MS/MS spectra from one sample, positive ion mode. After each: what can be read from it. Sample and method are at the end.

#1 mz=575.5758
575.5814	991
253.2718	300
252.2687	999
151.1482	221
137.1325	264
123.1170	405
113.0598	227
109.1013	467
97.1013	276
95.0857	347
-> Small ions: 151.1482 C11H19+, 137.1325 C10H17+, 123.1170 C9H15+, 109.1013 C8H13+, 97.1013 C7H13+, 95.0857 C7H11+. No confident formula. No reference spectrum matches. Observed at 3858 s.

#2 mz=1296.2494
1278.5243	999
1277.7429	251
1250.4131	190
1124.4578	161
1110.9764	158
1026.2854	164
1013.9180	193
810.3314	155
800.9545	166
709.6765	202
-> Best ion formula, uncertain: C84H163N2O6+. Another ion of the same compound would help confirm this. Some main peaks are unassigned, so the spectrum may be mixed. Observed at 3860 s.

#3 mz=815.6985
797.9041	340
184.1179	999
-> Best ion formula, uncertain: C47H96N2O6P+. Some main peaks are unassigned, so the spectrum may be mixed. Observed at 3862 s.

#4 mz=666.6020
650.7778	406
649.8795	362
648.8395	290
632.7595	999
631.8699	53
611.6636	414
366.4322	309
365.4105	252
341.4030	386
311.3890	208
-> Ion formula C41H80NO5+; adduct and structure open. A better scan would help confirm this. Some main peaks are unassigned, so the spectrum may be mixed. Observed at 3863 s.

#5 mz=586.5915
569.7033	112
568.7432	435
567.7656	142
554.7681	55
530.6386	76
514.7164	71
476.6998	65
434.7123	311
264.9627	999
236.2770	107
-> Likely inorganic or metal-containing ion. Observed at 3865 s.

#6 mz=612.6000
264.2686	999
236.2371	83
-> Tentative formulas, best first: C37H78N3O3+ 0.18. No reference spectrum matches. Observed at 3869 s.

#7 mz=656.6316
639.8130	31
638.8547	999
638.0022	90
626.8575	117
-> Best ion formula, uncertain: C44H82NO2+. A better scan would help confirm this. Some main peaks are unassigned, so the spectrum may be mixed. Observed at 3875 s.

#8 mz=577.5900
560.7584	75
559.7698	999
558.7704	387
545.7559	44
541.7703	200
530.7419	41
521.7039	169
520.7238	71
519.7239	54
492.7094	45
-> Likely inorganic or metal-containing ion. Observed at 3876 s.

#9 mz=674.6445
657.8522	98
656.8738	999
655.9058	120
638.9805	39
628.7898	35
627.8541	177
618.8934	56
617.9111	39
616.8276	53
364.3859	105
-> Likely inorganic or metal-containing ion. Observed at 3878 s.

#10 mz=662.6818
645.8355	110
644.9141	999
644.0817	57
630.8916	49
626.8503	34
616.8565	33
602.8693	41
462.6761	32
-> Likely inorganic or metal-containing ion. Observed at 3879 s.

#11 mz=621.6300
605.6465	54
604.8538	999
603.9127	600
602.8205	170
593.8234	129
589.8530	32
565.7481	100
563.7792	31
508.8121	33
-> Likely inorganic or metal-containing ion. Observed at 3879 s.

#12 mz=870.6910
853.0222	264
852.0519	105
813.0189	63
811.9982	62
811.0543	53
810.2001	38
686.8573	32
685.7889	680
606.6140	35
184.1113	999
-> Tentatively the lipid PC 42:2 (C50H97NO8P, [M]+). Observed at 3884 s.

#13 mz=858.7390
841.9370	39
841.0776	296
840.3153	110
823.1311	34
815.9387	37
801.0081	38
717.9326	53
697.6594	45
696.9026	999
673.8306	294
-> Best ion formula, uncertain: C50H100NO9+. A better scan would help confirm this. Some main peaks are unassigned, so the spectrum may be mixed. Observed at 3885 s.

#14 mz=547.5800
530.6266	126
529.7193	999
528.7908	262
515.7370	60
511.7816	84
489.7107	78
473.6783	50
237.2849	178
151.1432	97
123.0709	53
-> Likely inorganic or metal-containing ion. Observed at 3888 s.

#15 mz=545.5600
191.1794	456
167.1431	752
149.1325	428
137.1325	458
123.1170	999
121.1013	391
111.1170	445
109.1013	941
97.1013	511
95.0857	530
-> Small ions: 149.1325 C11H17+, 137.1325 C10H17+, 123.1170 C9H15+, 121.1013 C9H13+, 111.1170 C8H15+, 109.1013 C8H13+, 97.1013 C7H13+, 95.0857 C7H11+. No confident formula. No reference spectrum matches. Observed at 3888 s.

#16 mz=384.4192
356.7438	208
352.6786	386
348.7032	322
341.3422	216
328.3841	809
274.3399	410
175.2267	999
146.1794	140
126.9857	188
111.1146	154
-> Ion formula C25H54NO+; adduct and structure open. A better scan would help confirm this. Some main peaks are unassigned, so the spectrum may be mixed. Observed at 3892 s.

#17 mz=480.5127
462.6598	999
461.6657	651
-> Best ion formula, uncertain: C32H66NO+. A better scan would help confirm this. Observed at 3892 s.

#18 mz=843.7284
827.0011	175
825.9692	40
659.7930	267
185.0694	114	C4H14N2O4P+
184.1135	999
-> Best ion formula, uncertain: C49H100N2O6P+. A better scan would help confirm this. Observed at 3894 s.

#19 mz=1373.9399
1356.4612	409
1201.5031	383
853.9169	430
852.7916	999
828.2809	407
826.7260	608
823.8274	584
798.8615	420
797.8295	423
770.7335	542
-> Best ion formula, uncertain: C75H139O17P2+. Another ion of the same compound would help confirm this. Some main peaks are unassigned, so the spectrum may be mixed. Observed at 3895 s.

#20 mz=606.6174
606.6154	999	C40H80NO2+ precursor
588.6074	55	C40H78NO+ loss of H2O
340.3579	167	C22H46NO+
284.2951	111	C18H38NO+
266.2845	68	C18H36N+
240.2686	8	C16H34N+
123.1171	12	C9H15+
109.1014	21	C8H13+
97.1014	15	C7H13+
95.0857	30	C7H11+
-> Tentatively the lipid Cer 40:0;O2 (C40H81NO3, [M+H-H2O]+). Observed at 3898 s.

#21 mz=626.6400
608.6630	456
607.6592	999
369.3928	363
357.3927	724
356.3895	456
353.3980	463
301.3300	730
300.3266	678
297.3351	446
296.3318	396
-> Likely inorganic or metal-containing ion. A better scan would help confirm this. Observed at 3899 s.

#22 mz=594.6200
594.6177	999	C39H80NO2+ precursor
576.6079	119	C39H78NO+ loss of H2O
328.3574	29	C21H46NO+
323.3309	260	C22H43O+
312.3263	21
300.3261	35	C19H42NO+
295.2997	585	C20H39O+
267.2683	395	C18H35O+
239.2370	76	C16H31O+
-> Best ion formula, uncertain: C39H80NO2+. A better scan would help confirm this. Observed at 3901 s.

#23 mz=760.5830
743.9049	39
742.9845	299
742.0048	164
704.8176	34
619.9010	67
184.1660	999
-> Best ion formula, uncertain: C42H83NO8P+. Some main peaks are unassigned, so the spectrum may be mixed. Observed at 3902 s.

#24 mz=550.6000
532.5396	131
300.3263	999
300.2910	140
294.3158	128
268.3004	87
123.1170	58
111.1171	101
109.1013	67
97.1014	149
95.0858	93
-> Small ions: 123.1170 C9H15+, 111.1171 C8H15+, 109.1013 C8H13+, 97.1014 C7H13+, 95.0858 C7H11+. No confident formula. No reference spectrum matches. Observed at 3902 s.

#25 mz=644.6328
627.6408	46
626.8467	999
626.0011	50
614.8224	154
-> Ion formula C43H82NO2+; adduct and structure open. A better scan would help confirm this. Some main peaks are unassigned, so the spectrum may be mixed. Observed at 3905 s.

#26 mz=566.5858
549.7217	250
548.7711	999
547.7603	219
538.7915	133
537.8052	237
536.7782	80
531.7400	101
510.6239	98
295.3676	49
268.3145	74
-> Likely inorganic or metal-containing ion. Observed at 3905 s.

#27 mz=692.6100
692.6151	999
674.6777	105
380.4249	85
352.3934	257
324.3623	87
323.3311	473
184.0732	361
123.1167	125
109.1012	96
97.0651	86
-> Small ions: 123.1167 C9H15+, 109.1012 C8H13+, 97.0651 C6H9O+. No confident formula. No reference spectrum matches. Observed at 3906 s.

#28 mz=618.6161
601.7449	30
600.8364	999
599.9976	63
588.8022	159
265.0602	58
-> Likely inorganic or metal-containing ion. Observed at 3908 s.

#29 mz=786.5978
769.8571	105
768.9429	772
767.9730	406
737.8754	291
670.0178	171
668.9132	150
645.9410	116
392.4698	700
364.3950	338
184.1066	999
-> Best ion formula, uncertain: C44H85NO8P+. A better scan would help confirm this. Some main peaks are unassigned, so the spectrum may be mixed. Observed at 3908 s.

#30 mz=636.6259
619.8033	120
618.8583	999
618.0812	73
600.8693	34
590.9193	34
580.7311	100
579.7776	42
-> Best ion formula, uncertain: C41H82NO3+. A better scan would help confirm this. Observed at 3910 s.

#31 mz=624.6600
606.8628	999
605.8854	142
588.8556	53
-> Likely inorganic or metal-containing ion. Observed at 3911 s.

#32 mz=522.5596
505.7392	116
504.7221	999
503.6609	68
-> Ion formula C35H72NO+; adduct and structure open. A better scan would help confirm this. Observed at 3912 s.

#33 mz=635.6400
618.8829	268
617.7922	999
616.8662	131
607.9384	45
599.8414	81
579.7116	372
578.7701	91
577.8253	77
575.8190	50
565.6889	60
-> Likely inorganic or metal-containing ion. Observed at 3919 s.

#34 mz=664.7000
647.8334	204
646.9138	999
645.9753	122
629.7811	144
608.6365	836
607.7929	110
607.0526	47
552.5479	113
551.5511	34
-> Likely inorganic or metal-containing ion. Observed at 3922 s.

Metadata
Organism: Homo sapiens
Mass spectrometer: LTQ Orbitrap Velos
Preparation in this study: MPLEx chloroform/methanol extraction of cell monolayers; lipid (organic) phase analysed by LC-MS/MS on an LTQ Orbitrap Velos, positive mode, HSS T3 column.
Time: 12 h
Material: primary human airway epithelial cells
Method: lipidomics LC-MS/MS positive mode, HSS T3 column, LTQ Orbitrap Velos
Treatment: icMERS-CoV infection
Title: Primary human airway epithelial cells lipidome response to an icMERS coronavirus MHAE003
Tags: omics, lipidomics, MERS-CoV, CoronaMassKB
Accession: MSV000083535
